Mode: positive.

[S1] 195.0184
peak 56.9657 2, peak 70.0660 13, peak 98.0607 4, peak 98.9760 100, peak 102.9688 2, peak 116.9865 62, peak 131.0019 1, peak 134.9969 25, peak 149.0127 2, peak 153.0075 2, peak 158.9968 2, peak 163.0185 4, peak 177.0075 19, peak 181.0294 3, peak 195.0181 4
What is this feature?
Reads as calcium adduct ion (CaC4H11O6+). Eluted at 207 s.

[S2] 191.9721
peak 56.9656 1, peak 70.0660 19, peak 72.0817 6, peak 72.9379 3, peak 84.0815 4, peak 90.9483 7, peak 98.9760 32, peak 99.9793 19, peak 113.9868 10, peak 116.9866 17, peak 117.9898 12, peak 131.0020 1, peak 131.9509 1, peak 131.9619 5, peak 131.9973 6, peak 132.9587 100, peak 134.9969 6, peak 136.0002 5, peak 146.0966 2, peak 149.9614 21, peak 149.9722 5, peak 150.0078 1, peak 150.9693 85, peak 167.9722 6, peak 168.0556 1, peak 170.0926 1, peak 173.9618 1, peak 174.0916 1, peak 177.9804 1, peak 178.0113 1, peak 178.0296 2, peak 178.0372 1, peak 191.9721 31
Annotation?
Likely inorganic or metal-containing ion. Eluted at 209 s.

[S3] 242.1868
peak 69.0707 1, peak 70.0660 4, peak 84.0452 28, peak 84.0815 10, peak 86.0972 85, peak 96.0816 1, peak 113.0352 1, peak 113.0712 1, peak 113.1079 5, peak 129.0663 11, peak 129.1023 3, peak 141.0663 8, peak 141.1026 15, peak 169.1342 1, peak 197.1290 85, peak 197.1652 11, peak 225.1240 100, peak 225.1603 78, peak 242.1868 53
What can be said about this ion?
Ion formula C12H24N3O2+; adduct and structure open. Class: Carboximidic acids and derivatives. Eluted at 209 s.
Peak formulas, by exact mass: m/z 84.0452 C4H6NO+; m/z 84.0815 C5H10N+; m/z 86.0972 C5H12N+; m/z 113.1079 C6H13N2+; m/z 129.0663 C5H9N2O2+; m/z 141.0663 C6H9N2O2+; m/z 141.1026 C7H13N2O+; m/z 197.1290 C10H17N2O2+ (loss of C2H7N); m/z 197.1652 C11H21N2O+ (loss of CH3NO); m/z 225.1603 C12H21N2O2+ (loss of NH3); m/z 242.1868 C12H24N3O2+ (precursor)
Ranked candidates for C12H23N3O2 [M+H]+: 0.19 3-(4-aminobutyl)-6-(2-methylpropyl)piperazine-2,5-dione, CC(C)CC1NC(=O)C(CCCCN)NC1=O; 0.04 3-(4-aminobutyl)-6-[(2S)-butan-2-yl]piperazine-2,5-dione, CCC(C)C1NC(=O)C(CCCCN)NC1=O (in silico); 0.77 none of these

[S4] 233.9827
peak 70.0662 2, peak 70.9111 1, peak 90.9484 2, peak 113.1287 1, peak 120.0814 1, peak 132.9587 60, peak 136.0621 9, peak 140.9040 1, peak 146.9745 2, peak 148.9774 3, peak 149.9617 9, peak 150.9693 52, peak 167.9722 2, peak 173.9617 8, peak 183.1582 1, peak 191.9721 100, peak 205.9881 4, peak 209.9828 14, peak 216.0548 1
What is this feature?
Likely inorganic or metal-containing ion. Eluted at 210 s.

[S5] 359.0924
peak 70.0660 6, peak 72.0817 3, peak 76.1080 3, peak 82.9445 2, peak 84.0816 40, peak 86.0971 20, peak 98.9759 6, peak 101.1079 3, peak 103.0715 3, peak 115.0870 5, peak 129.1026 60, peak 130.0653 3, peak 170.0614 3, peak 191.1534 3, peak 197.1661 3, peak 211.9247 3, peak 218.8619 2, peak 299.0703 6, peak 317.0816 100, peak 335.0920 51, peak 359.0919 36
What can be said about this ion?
Neutral losses: C2H2O to 317.0816. Fragments with one fitting formula: 129.1026 C6H13N2O+, 115.0870 C5H11N2O+, 86.0971 C5H12N+, 84.0816 C5H10N+. Eluted at 210 s.

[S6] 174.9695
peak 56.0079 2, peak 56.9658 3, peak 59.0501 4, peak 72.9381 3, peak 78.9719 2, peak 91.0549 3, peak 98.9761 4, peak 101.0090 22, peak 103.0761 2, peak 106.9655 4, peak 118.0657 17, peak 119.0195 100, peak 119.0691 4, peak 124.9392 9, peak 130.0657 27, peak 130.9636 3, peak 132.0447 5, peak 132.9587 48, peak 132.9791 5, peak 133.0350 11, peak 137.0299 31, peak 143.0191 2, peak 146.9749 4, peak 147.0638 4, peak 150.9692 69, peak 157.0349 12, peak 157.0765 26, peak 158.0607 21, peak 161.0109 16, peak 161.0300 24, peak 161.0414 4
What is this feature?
Reads as iron adduct ion (FeC4H7O4+). Eluted at 211 s.

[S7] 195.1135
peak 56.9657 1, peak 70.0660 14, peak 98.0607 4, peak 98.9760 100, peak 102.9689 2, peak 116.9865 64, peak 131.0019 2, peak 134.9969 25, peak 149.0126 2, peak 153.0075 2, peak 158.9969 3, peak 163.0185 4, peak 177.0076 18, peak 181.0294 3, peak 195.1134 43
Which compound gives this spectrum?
Ion formula probably C10H15N2O2+. Much of the strong signal is not assigned to this ion. Eluted at 211 s.

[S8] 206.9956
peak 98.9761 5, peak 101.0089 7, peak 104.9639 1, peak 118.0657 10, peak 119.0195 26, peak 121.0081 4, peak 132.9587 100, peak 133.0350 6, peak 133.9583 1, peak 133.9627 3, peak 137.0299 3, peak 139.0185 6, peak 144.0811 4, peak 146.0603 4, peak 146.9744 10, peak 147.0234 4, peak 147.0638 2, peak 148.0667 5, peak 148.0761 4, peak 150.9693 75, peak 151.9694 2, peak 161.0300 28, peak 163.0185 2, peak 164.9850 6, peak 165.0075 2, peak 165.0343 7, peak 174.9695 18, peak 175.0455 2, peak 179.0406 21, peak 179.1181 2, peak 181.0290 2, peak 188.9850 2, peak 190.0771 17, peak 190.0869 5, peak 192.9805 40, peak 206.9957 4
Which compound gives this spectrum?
Neutral losses: CH4O to 174.9695, C2H4O2 to 146.9744. Eluted at 212 s.

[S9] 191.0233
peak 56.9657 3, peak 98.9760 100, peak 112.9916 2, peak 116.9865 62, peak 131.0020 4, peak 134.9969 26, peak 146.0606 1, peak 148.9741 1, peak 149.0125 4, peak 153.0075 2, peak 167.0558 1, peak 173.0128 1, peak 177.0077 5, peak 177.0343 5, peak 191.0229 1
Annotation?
Reads as calcium adduct ion (CaC5H11O5+). Eluted at 213 s.

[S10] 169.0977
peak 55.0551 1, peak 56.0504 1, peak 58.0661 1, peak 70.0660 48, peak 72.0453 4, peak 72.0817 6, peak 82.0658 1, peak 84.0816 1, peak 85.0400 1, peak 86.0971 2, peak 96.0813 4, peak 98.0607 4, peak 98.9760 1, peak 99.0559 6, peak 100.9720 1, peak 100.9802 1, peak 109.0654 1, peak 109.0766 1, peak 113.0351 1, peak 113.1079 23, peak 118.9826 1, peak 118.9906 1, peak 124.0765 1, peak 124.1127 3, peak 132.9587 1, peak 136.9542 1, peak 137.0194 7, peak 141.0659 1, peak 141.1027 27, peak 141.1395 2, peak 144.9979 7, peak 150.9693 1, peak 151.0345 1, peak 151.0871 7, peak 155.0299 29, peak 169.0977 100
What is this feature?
C8H13N2O2+; most likely C8H12N2O2 as [M+H]+. No structure assigned. Eluted at 213 s.
Peak formulas, by exact mass: m/z 70.0660 C4H8N+ (loss of C4H5NO2); m/z 72.0453 C3H6NO+ (loss of C5H7NO); m/z 72.0817 C4H10N+ (loss of C4H3NO2); m/z 86.0971 C5H12N+ (loss of C3HNO2); m/z 96.0813 C6H10N+ (loss of C2H3NO2); m/z 98.0607 C5H8NO+ (loss of C3H5NO); m/z 99.0559 C4H7N2O+ (loss of C4H6O); m/z 113.1079 C6H13N2+ (loss of C2O2); m/z 141.1027 C7H13N2O+ (loss of CO); m/z 151.0871 C8H11N2O+ (loss of H2O); m/z 169.0977 C8H13N2O2+ (precursor)
Ranked candidates for C8H12N2O2 [M+H]+: 0.28 Cyclo(-Ala-Pro), CC1N=C(O)C2CCCN2C1=O; 0.72 none of these

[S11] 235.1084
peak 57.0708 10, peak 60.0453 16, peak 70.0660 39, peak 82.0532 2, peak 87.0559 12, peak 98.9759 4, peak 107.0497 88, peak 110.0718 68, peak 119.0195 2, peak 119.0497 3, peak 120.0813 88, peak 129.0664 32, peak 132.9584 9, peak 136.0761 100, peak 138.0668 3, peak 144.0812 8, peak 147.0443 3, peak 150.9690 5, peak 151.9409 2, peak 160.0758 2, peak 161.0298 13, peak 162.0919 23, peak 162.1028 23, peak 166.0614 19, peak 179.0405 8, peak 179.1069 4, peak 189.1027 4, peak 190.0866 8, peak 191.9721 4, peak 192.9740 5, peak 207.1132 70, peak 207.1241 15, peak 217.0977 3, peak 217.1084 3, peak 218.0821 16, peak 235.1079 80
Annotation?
C12H15N2O3+; most likely C12H14N2O3 as [M+H]+. No structure assigned. Class: Carboxylic acids and derivatives. Eluted at 213 s.
Peak formulas, by exact mass: m/z 57.0708 C4H9+; m/z 60.0453 C2H6NO+; m/z 70.0660 C4H8N+; m/z 87.0559 C3H7N2O+; m/z 107.0497 C7H7O+; m/z 120.0813 C8H10N+; m/z 129.0664 C5H9N2O2+; m/z 136.0761 C8H10NO+ (loss of C4H5NO2); m/z 144.0812 C10H10N+ (loss of C2H5NO3); m/z 162.0919 C10H12NO+ (loss of C2H3NO2); m/z 190.0866 C11H12NO2+ (loss of CH3NO); m/z 207.1132 C11H15N2O2+ (loss of CO); m/z 218.0821 C12H12NO3+ (loss of NH3); m/z 235.1079 C12H15N2O3+ (precursor)
Ranked candidates for C12H14N2O3 [M+H]+: 0.42 cyclo(L-Tyr-Ala), CC1NC(=O)C(Cc2ccc(O)cc2)NC1=O; 0.03 CYCLO(-PHE-SER), O=C1NC(Cc2ccccc2)C(=O)NC1CO; 0.55 none of these

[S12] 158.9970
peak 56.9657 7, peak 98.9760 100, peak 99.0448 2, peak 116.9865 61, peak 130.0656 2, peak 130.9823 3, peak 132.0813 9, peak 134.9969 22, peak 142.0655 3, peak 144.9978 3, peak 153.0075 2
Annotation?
Likely inorganic or metal-containing ion. Eluted at 214 s.

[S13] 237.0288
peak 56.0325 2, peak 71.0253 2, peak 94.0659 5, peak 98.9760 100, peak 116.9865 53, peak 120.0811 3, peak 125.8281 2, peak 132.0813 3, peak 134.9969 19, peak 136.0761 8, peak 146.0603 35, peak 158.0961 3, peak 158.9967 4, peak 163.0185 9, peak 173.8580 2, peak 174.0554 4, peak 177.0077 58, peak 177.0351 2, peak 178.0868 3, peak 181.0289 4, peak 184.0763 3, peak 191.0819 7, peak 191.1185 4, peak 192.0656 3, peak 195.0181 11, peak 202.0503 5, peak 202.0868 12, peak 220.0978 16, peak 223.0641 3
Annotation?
Reads as calcium adduct ion (CaC7H12NO4Na+). Eluted at 216 s.

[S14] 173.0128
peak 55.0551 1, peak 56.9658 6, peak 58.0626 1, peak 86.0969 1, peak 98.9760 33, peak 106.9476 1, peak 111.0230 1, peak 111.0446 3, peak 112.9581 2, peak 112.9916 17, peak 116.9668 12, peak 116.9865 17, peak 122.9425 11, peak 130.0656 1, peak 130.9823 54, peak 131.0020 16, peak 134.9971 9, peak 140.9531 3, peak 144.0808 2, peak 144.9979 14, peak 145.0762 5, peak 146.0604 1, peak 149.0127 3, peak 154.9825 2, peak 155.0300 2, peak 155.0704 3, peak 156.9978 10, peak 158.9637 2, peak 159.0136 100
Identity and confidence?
Neutral losses: C2H2O to 131.0020, C2H4O2 to 112.9916. Eluted at 217 s.

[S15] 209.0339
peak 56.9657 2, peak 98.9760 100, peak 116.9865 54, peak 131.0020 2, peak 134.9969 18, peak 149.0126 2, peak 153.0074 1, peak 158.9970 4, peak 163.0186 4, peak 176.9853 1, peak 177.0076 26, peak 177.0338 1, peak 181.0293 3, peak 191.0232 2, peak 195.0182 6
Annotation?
Reads as calcium adduct ion (CaC5H13O6+). Eluted at 217 s.

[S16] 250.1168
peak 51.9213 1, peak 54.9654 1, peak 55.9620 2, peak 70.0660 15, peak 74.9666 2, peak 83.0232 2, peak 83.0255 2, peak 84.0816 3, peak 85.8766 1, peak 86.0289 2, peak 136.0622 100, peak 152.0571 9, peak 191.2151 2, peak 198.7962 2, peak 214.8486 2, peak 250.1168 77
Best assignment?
Ion formula C10H17N3NaO3+; adduct and structure open. Another ion of the same compound would help confirm this. Eluted at 217 s.

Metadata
Organism: Pseudomonas putida
Mass spectrometer: Q Exactive
Preparation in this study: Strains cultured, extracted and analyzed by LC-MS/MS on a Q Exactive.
Strain: 16YSM-E48
Dataset: Tiny Earth JGI strains Batch 1
MassIVE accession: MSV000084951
